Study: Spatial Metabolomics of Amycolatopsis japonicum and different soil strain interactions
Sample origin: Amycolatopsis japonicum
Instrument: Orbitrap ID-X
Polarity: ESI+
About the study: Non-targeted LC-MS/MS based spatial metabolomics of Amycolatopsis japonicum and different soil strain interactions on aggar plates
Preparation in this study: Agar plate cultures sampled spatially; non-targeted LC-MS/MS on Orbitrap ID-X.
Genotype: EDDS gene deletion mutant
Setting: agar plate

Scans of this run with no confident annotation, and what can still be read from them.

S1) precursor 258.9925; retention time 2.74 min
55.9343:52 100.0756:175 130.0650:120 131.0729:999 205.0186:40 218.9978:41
No confident match or formula.

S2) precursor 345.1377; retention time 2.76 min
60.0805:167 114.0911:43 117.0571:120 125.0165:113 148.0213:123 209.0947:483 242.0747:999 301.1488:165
Ion formula probably C17H21N4O2S+.
Structure candidates for C17H21N4O2S [M]+, most likely first: 15% C[N+](C)(C)C(Cc1cnc(Sc2c[nH]c3ccccc23)[nH]1)C(=O)O (in silico) | 85% none of these
Fragment ions: 60.0805 = C3H10N+ | 114.0911 = C6H12NO+ | 117.0571 = C8H7N+• | 125.0165 = C5H5N2S+ | 148.0213 = C8H6NS+ (C9H15N3O2 lost) | 242.0747 = C13H12N3S+ (C4H9NO2 lost)

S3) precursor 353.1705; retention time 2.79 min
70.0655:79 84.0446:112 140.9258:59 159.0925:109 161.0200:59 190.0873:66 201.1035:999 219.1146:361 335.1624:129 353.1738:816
By mass alone: 84.0446 C4H6NO+, 70.0655 C4H8N+.

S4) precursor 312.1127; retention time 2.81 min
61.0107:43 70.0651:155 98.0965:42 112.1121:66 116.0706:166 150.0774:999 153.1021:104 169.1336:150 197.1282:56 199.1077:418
Formula candidates: C12H18N5O3S+ 0.65. If right, neutral C12H17N5O3S, [M+H]+. Assuming C12H18N5O3S+: peaks explained: 199.1077 C9H15N2O3+, 197.1282 C10H17N2O2+, 169.1336 C9H17N2O+, 153.1021 C8H13N2O+, 150.0774 C6H8N5+, 116.0706 C5H10NO2+, 112.1121 C7H14N+, 98.0965 C6H12N+, 70.0651 C4H8N+, 61.0107 C2H5S+.

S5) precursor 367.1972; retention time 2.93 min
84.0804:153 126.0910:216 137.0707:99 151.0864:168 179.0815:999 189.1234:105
Ion C17H27N4O5+, likely [M+H]+ of C17H26N4O5; structure open. Likely class: Carboxylic acids and derivatives.
Structure candidates for C17H26N4O5 [M+H]+, most likely first: 12% CC(=O)NCCCCC(NC(=O)CCc1c(C)nc(C)[nH]c1=O)C(=O)O (in silico) | 88% none of these
Fragment ions: 84.0804 = C5H10N+ | 126.0910 = C7H12NO+ | 137.0707 = C7H9N2O+ | 151.0864 = C8H11N2O+ | 179.0815 = C9H11N2O2+ (C8H16N2O3 lost) | 189.1234 = C8H17N2O3+ (C9H10N2O2 lost)

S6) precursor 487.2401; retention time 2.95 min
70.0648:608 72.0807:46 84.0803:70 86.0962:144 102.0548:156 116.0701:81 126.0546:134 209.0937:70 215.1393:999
Ion formula probably C21H35N4O9+.
Fragment ions: 70.0648 = C4H8N+ | 72.0807 = C4H10N+ | 84.0803 = C5H10N+ | 86.0962 = C5H12N+ | 102.0548 = C4H8NO2+ | 116.0701 = C5H10NO2+ | 126.0546 = C6H8NO2+ | 215.1393 = C10H19N2O3+

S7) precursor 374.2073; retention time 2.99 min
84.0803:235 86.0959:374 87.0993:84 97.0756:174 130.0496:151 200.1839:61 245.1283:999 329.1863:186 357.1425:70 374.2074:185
Ion formula probably C20H28N3O4+.
Fragment ions: 84.0803 = C5H10N+ | 86.0959 = C5H12N+ | 97.0756 = C5H9N2+ | 130.0496 = C5H8NO3+ | 245.1283 = C14H17N2O2+ (C6H11NO2 lost) | 329.1863 = C19H25N2O3+ (CH3NO lost) | 374.2074 = C20H28N3O4+ (precursor)

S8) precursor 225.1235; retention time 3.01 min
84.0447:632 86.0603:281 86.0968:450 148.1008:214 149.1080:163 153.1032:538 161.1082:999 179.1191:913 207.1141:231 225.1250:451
Composition C11H17N2O3+; not identified further. This scan alone may not settle the call.

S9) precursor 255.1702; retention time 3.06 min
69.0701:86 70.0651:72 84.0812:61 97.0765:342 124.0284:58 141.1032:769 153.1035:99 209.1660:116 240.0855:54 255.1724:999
By mass alone: 84.0812 C5H10N+, 70.0651 C4H8N+, 69.0701 C5H9+.

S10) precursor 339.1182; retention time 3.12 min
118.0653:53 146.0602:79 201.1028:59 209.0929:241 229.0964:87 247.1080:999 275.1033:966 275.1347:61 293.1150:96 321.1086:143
Ion C15H19N2O7+, likely [M+H]+ of C15H18N2O7; structure open.

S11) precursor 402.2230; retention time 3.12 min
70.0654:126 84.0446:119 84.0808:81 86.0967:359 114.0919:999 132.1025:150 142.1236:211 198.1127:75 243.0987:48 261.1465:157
Ion C18H32N3O7+, likely [M+H]+ of C18H31N3O7; structure open.
Fragment ions: 70.0654 = C4H8N+ | 84.0446 = C4H6NO+ | 84.0808 = C5H10N+ | 86.0967 = C5H12N+ | 114.0919 = C6H12NO+ | 132.1025 = C6H14NO2+ | 198.1127 = C10H16NO3+

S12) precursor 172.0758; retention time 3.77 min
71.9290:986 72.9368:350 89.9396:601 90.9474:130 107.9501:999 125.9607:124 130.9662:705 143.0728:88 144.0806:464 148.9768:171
Composition C11H10NO+; not identified further. This ion alone may not settle the call. Some main peaks are unassigned, so the spectrum may be mixed.

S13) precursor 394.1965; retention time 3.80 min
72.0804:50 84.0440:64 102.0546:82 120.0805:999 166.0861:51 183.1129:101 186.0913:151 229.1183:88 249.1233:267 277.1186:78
[M+H]+ of C19H27N3O6; a weak lead is Glu-Phe-Val, CC(C)C(NC(=O)C(Cc1ccccc1)NC(=O)C(N)CCC(=O)O)C(=O)O or something close to it.
Structure candidates for C19H27N3O6 [M+H]+, most likely first: 24% Phe-Glu-Val, CC(C)C(NC(=O)C(CCC(=O)O)NC(=O)C(N)Cc1ccccc1)C(=O)O | 8% Glu-Phe-Val, CC(C)C(NC(=O)C(Cc1ccccc1)NC(=O)C(N)CCC(=O)O)C(=O)O | 68% none of these
Fragment ions: 72.0804 = C4H10N+ | 84.0440 = C4H6NO+ | 102.0546 = C4H8NO2+ | 120.0805 = C8H10N+ | 166.0861 = C9H12NO2+ | 183.1129 = C9H15N2O2+ | 186.0913 = C12H12NO+ | 229.1183 = C10H17N2O4+ (C9H11NO2 lost) | 249.1233 = C13H17N2O3+ (C6H11NO3 lost) | 277.1186 = C14H17N2O4+ (C5H11NO2 lost)

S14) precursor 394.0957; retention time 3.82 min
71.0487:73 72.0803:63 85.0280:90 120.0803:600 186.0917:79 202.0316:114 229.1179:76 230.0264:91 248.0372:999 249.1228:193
Mass differences fit C6H10O4 to 248.0372. By mass alone: 120.0803 C8H10N+, 85.0280 C4H5O2+, 72.0803 C4H10N+, 71.0487 C4H7O+. Often a marker: 120.0803 (phenylalanine immonium); isomers are possible.

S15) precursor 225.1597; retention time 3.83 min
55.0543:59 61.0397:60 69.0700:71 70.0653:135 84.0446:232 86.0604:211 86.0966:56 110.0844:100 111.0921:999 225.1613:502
By mass alone: 86.0966 C5H12N+, 86.0604 C4H8NO+, 84.0446 C4H6NO+, 70.0653 C4H8N+, 69.0700 C5H9+, 55.0543 C4H7+. Often a marker: 84.0446 (glutamate or glutamine fragment); isomers are possible.

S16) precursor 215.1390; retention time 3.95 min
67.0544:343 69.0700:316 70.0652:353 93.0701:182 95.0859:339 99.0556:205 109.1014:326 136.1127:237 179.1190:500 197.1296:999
Composition C10H19N2O3+; not identified further. Possibly formed in the source.
Fragment ions: 67.0544 = C5H7+ (C5H12N2O3 lost) | 69.0700 = C5H9+ (C5H10N2O3 lost) | 70.0652 = C4H8N+ (C6H11NO3 lost) | 93.0701 = C7H9+ (C3H10N2O3 lost) | 95.0859 = C7H11+ (C3H8N2O3 lost) | 99.0556 = C4H7N2O+ (C6H12O2 lost) | 109.1014 = C8H13+ (C2H6N2O3 lost) | 136.1127 = C9H14N+ (CH5NO3 lost)

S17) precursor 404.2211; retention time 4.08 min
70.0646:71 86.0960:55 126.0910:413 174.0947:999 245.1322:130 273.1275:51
Formula candidates: C18H34N3O5S+ 0.60. If right, neutral C18H33N3O5S, [M+H]+. Assuming C18H34N3O5S+: fragment formulas: 245.1322 C11H21N2O2S+, 174.0947 C8H16NOS+, 126.0910 C7H12NO+, 86.0960 C5H12N+, 70.0646 C4H8N+.

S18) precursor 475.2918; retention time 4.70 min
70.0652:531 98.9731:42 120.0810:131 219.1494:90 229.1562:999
Ion formula probably C25H39N4O5+.
Fragment ions: 70.0652 = C4H8N+ | 120.0810 = C8H10N+ | 219.1494 = C13H19N2O+ | 229.1562 = C14H19N3+•

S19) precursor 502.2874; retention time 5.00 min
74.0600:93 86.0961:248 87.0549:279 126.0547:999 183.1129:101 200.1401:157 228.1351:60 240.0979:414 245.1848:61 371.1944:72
By mass alone: 126.0547 C6H8NO2+, 87.0549 C3H7N2O+, 86.0961 C5H12N+, 74.0600 C3H8NO+. Often a marker: 86.0961 (leucine or isoleucine immonium); isomers are possible. Formula candidates: C22H40N5O8+ 0.10.

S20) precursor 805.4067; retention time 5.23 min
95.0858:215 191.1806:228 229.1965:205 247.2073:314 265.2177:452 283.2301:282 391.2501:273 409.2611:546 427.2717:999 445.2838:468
By mass alone: 95.0858 C7H11+.

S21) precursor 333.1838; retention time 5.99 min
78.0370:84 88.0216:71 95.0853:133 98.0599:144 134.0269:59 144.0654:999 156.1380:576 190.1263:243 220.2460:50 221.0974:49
Formula candidates: C15H29N2O4S+ 0.63. If right, neutral C15H28N2O4S, [M+H]+. Assuming C15H29N2O4S+: assigned ions: 190.1263 C9H20NOS+, 156.1380 C9H18NO+, 144.0654 C6H10NO3+, 134.0269 C4H8NO2S+, 98.0599 C5H8NO+, 95.0853 C7H11+, 88.0216 C3H6NS+, 78.0370 C2H8NS+.

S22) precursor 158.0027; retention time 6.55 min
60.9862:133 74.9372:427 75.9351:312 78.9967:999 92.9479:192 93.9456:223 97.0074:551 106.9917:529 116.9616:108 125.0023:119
No annotation.

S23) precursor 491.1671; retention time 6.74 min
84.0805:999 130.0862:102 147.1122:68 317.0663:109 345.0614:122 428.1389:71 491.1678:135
Formula candidates: C24H31N2O5S2+ 0.50; C24H23N6O6+ 0.10. If right, neutral C24H30N2O5S2, [M+H]+. Assuming C24H31N2O5S2+: fragment formulas: 345.0614 C18H17O3S2+, 317.0663 C17H17O2S2+, 147.1122 C6H15N2O2+, 130.0862 C6H12NO2+, 84.0805 C5H10N+.

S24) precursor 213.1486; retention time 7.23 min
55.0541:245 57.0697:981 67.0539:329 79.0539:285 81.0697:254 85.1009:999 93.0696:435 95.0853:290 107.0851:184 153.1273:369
Mass differences fit C2H4O2 to 153.1273. By mass alone: 153.1273 C10H17O+, 107.0851 C8H11+, 95.0853 C7H11+, 93.0696 C7H9+, 85.1009 C6H13+, 81.0697 C6H9+, 79.0539 C6H7+, 67.0539 C5H7+, 57.0697 C4H9+, 55.0541 C4H7+.

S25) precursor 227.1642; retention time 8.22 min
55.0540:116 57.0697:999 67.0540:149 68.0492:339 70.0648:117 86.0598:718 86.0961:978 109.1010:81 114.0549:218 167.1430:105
Mass differences fit C2H4O2 to 167.1430. By mass alone: 167.1430 C11H19O+, 109.1010 C8H13+, 67.0540 C5H7+, 57.0697 C4H9+, 55.0540 C4H7+.

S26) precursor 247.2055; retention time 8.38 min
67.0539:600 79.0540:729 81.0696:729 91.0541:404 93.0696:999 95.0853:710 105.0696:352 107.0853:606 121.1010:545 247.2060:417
Tentatively the lipid FA 17:3 (C17H28O2, [M+H-H2O]+).
Fragment ions: 67.0539 = C5H7+ (C12H20O lost) | 79.0540 = C6H7+ (C11H20O lost) | 81.0696 = C6H9+ (C11H18O lost) | 91.0541 = C7H7+ (C10H20O lost) | 93.0696 = C7H9+ (C10H18O lost) | 95.0853 = C7H11+ (C10H16O lost) | 105.0696 = C8H9+ (C9H18O lost) | 107.0853 = C8H11+ (C9H16O lost) | 121.1010 = C9H13+ (C8H14O lost) | 247.2060 = C17H27O+ (precursor)

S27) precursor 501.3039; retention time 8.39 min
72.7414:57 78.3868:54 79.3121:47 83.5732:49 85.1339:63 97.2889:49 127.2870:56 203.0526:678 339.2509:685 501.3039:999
Ion C24H46NaO9+, likely [M+Na]+ of C24H46O9; structure open. Likely class: Fatty Acyls.
Structure candidates for C24H46O9 [M+Na]+, most likely first: 21% CC(C(=O)O)C(CCCCCCCCCCCC(C)(C)O)OC1OC(CO)C(O)C(O)C1O | 79% none of these
Fragment ions: 203.0526 = C6H12NaO6+ | 339.2509 = C18H36NaO4+ (C6H10O5 lost) | 501.3039 = C24H46NaO9+ (precursor)

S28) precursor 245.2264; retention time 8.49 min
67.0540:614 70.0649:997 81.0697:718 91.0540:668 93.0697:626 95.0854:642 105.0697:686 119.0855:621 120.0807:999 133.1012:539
By mass alone: 133.1012 C10H13+, 119.0855 C9H11+, 105.0697 C8H9+, 95.0854 C7H11+, 93.0697 C7H9+, 91.0540 C7H7+, 81.0697 C6H9+, 67.0540 C5H7+. Often a marker: 91.0540 (benzyl or tropylium); isomers are possible.

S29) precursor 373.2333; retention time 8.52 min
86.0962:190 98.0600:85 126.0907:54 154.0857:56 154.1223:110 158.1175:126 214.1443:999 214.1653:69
Ion formula probably C18H33N2O6+. Likely class: Carboxylic acids and derivatives.
Fragment ions: 86.0962 = C5H12N+ | 98.0600 = C5H8NO+ | 126.0907 = C7H12NO+ | 154.0857 = C8H12NO2+ | 154.1223 = C9H16NO+ | 158.1175 = C8H16NO2+ | 214.1443 = C11H20NO3+ (C7H13NO3 lost)

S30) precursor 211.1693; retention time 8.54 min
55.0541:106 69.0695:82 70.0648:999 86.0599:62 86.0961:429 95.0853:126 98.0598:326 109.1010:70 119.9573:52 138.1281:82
By mass alone: 109.1010 C8H13+, 95.0853 C7H11+, 69.0695 C5H9+, 55.0541 C4H7+.
